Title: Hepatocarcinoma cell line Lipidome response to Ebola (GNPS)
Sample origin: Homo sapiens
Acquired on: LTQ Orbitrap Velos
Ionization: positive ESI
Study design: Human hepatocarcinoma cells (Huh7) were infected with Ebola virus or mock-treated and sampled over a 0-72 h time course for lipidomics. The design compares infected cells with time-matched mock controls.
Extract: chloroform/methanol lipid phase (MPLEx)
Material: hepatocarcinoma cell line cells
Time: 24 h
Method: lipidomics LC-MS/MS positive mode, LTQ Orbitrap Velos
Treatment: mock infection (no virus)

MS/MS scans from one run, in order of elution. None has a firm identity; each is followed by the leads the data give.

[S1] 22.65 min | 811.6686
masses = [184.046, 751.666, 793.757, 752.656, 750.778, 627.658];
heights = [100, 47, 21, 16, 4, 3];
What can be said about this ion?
Tentative composition C47H92N2O6P+. A better scan would help confirm this. Some main peaks are unassigned, so the spectrum may be mixed.

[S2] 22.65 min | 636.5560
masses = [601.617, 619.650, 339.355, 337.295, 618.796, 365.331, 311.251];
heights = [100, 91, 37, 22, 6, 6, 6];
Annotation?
Tentative composition C39H74NO5+. A better scan would help confirm this. Some main peaks are unassigned, so the spectrum may be mixed.

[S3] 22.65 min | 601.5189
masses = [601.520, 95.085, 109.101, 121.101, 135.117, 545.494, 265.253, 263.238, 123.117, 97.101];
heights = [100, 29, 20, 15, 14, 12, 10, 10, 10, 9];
ann = ["precursor", "C7H11+", "C8H13+", "C9H13+", "C10H15+", "C36H65O3+ (C3H4O lost)", "C18H33O+", "C18H31O+", "C9H15+", "C7H13+"]
Identity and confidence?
C39H69O4+; most likely C39H70O5 as [M+H-H2O]+. No structure assigned.

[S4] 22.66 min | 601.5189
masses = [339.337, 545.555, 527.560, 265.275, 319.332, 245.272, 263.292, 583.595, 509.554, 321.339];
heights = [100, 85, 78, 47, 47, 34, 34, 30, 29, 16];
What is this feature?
Tentative composition C39H69O4+. A better scan would help confirm this. Some main peaks are unassigned, so the spectrum may be mixed.

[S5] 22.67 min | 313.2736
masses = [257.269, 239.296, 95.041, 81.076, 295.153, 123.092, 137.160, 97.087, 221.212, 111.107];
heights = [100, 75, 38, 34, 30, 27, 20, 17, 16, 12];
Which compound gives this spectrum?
Tentative composition C19H37O3+. A better scan would help confirm this. Some main peaks are unassigned, so the spectrum may be mixed.

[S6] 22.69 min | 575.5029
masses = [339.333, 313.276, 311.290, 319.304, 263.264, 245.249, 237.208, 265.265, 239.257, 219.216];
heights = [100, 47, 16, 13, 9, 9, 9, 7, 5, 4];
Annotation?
Tentative composition C37H67O4+. Some main peaks are unassigned, so the spectrum may be mixed.

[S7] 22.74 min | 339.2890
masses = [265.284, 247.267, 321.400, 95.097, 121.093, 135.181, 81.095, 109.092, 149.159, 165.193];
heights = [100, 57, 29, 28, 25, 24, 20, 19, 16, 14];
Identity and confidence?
Tentative composition C21H39O3+. A better scan would help confirm this. Some main peaks are unassigned, so the spectrum may be mixed.

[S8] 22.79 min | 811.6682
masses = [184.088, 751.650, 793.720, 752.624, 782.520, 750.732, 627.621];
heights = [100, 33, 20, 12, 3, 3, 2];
ann = ["", "C45H88N2O4P+ (C2H4O2 lost)", "", "", "", "", ""]
What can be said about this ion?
A weak lead: SM 42:3;O2, C47H91N2O6P, [M+H]+.

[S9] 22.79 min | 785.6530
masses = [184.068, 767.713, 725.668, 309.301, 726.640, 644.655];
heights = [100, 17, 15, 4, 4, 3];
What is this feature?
Tentative composition C45H90N2O6P+.

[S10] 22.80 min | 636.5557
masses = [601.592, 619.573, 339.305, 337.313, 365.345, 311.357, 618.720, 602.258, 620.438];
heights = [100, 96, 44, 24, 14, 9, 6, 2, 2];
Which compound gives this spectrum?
Reads as inorganic or metal-containing ion.

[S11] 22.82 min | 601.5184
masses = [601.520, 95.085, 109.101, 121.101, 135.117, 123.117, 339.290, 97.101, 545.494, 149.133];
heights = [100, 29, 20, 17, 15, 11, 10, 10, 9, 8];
ann = ["precursor", "C7H11+", "C8H13+", "C9H13+", "C10H15+", "C9H15+", "C21H39O3+", "C7H13+", "C36H65O3+ (C3H4O lost)", "C11H17+"]
What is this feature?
C39H69O4+; most likely C39H70O5 as [M+H-H2O]+. No structure assigned.

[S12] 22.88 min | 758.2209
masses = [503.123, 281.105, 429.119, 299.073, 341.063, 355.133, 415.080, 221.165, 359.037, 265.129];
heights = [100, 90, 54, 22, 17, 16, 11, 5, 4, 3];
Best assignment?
Reads as siloxane background ion. A better scan would help confirm this.

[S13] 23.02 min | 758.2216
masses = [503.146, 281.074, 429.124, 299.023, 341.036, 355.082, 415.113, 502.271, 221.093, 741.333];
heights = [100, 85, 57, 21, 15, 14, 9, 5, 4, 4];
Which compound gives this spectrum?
Reads as siloxane background ion. A better scan would help confirm this.

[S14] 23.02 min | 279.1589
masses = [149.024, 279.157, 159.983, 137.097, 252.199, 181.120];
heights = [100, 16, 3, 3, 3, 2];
ann = ["C8H5O3+", "precursor", "", "", "", ""]
What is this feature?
C16H23O4+; most likely C16H22O4 as [M+H]+. No structure assigned. Likely class: Benzene and substituted derivatives.
Ranked candidates for C16H22O4 [M+H]+: Dibutyl phthalate, CCCCOC(=O)c1ccccc1C(=O)OCCCC: 34%; Diisobutyl phthalate, CC(C)COC(=O)c1ccccc1C(=O)OCC(C)C: 11%; Octyl hydrogen phthalate, CCCCCCCCOC(=O)c1ccccc1C(=O)O: 6%; none of these: 49%

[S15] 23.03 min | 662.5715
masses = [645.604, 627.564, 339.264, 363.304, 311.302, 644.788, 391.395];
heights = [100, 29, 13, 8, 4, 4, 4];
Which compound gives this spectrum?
Tentative composition C41H76NO5+. A better scan would help confirm this. Some main peaks are unassigned, so the spectrum may be mixed.

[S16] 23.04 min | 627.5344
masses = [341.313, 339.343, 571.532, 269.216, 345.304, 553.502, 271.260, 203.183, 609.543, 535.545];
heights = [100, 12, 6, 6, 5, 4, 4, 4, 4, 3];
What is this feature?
Composition C41H71O4+; not identified further. A better scan would help confirm this. Some main peaks are unassigned, so the spectrum may be mixed.

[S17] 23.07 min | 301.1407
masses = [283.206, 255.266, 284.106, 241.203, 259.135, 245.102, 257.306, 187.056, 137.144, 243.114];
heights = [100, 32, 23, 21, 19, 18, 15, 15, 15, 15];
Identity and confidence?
Composition C16H22NaO4+; not identified further. This ion alone may not settle the call. Some main peaks are unassigned, so the spectrum may be mixed.

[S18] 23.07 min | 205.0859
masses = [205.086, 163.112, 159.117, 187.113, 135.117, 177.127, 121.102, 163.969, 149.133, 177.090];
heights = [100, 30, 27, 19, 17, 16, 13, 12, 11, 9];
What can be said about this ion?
Composition C12H13O3+; not identified further. A better scan would help confirm this.

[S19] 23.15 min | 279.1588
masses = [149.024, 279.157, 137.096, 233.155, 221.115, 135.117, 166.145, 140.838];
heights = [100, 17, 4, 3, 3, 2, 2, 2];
ann = ["C8H5O3+", "precursor", "C9H13O+", "", "", "", "", ""]
Identity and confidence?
Tentatively Dibutyl phthalate, CCCCOC(=O)c1ccccc1C(=O)OCCCC or a related isomer (C16H22O4, [M+H]+). Likely class: Benzene and substituted derivatives.
Ranked candidates for C16H22O4 [M+H]+: Dibutyl phthalate, CCCCOC(=O)c1ccccc1C(=O)OCCCC: 51%; Diisobutyl phthalate, CC(C)COC(=O)c1ccccc1C(=O)OCC(C)C: 7%; MEHP, CCCCC(CC)COC(=O)c1ccccc1C(=O)O: 5%; none of these: 37%

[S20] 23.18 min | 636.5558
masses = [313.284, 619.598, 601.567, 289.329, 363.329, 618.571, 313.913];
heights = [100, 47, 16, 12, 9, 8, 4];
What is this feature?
Composition C39H74NO5+; not identified further. A better scan would help confirm this. Some main peaks are unassigned, so the spectrum may be mixed.

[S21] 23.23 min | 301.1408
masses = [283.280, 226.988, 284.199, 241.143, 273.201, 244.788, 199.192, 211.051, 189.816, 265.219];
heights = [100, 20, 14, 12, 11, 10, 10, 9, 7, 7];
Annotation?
Tentative composition C16H22NaO4+.

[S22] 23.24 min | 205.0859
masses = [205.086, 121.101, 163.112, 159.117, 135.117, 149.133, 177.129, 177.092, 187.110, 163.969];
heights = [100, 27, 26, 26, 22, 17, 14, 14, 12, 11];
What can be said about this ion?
Tentative composition C12H13O3+. A better scan would help confirm this.

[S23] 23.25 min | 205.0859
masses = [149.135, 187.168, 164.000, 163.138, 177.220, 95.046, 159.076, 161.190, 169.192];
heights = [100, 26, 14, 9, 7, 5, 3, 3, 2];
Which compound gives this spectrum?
Tentative composition C12H13O3+. A better scan would help confirm this. Some main peaks are unassigned, so the spectrum may be mixed.

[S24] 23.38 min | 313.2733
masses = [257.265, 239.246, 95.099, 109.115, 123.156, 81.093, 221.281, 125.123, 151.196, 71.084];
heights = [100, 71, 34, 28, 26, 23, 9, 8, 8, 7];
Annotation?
Tentative composition C19H37O3+. A better scan would help confirm this. Some main peaks are unassigned, so the spectrum may be mixed.

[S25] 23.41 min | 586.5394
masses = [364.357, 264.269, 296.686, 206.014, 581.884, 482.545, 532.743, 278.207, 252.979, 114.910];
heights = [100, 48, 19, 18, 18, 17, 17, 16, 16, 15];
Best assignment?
Composition C35H72NO5+; not identified further. A better scan would help confirm this.

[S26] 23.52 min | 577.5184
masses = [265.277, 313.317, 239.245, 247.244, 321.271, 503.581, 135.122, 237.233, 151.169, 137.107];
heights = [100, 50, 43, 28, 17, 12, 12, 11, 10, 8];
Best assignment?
Tentative composition C37H69O4+. A better scan would help confirm this.

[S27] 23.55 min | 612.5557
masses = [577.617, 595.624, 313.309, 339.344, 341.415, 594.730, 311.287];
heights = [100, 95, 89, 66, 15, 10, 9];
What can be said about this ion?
Composition C37H74NO5+; not identified further. A better scan would help confirm this. Some main peaks are unassigned, so the spectrum may be mixed.

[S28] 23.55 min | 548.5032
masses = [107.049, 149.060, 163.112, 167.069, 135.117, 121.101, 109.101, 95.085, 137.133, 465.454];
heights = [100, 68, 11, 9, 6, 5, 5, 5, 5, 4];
ann = ["C7H7O+", "C9H9O2+", "C11H15O+", "", "C10H15+", "C9H13+", "C8H13+", "C7H11+", "C10H17+", ""]
Best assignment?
[M+NH4]+ of C35H62O3; probably Irganox 1076, CCCCCCCCCCCCCCCCCCOC(=O)CCc1cc(C(C)(C)C)c(O)c(C(C)(C)C)c1 or a near isomer. Likely class: Fatty Acyls.
Ranked candidates for C35H62O3 [M+NH4]+: Irganox 1076, CCCCCCCCCCCCCCCCCCOC(=O)CCc1cc(C(C)(C)C)c(O)c(C(C)(C)C)c1: 78%; none of these: 22%

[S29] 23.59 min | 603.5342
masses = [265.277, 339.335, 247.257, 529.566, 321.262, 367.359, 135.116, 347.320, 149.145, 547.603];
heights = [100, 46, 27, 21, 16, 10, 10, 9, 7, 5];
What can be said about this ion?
Tentative composition C39H71O4+. Some main peaks are unassigned, so the spectrum may be mixed.

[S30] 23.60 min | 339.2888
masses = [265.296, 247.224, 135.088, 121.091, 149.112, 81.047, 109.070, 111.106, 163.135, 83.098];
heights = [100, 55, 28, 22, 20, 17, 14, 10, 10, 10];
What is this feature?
Composition C21H39O3+; not identified further. A better scan would help confirm this. Some main peaks are unassigned, so the spectrum may be mixed.

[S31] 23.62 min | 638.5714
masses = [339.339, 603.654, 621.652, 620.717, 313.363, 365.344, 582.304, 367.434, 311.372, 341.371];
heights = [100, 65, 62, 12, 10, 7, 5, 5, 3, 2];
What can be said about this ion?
Composition C39H76NO5+; not identified further. A better scan would help confirm this. Some main peaks are unassigned, so the spectrum may be mixed.

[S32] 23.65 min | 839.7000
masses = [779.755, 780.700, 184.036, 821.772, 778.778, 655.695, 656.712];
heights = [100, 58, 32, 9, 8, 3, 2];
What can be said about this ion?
Tentative composition C49H96N2O6P+. A better scan would help confirm this.

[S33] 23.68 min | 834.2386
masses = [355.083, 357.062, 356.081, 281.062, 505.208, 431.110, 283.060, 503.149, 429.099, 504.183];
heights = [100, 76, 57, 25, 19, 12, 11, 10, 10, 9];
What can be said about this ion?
Reads as siloxane background ion. A better scan would help confirm this.

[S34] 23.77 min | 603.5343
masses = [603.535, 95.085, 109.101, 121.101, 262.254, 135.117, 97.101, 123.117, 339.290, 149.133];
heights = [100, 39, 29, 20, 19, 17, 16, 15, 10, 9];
ann = ["precursor", "C7H11+", "C8H13+", "C9H13+", "", "C10H15+", "C7H13+", "C9H15+", "C21H39O3+", "C11H17+"]
Which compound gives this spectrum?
C39H71O4+; most likely C39H72O5 as [M+H-H2O]+. No structure assigned.
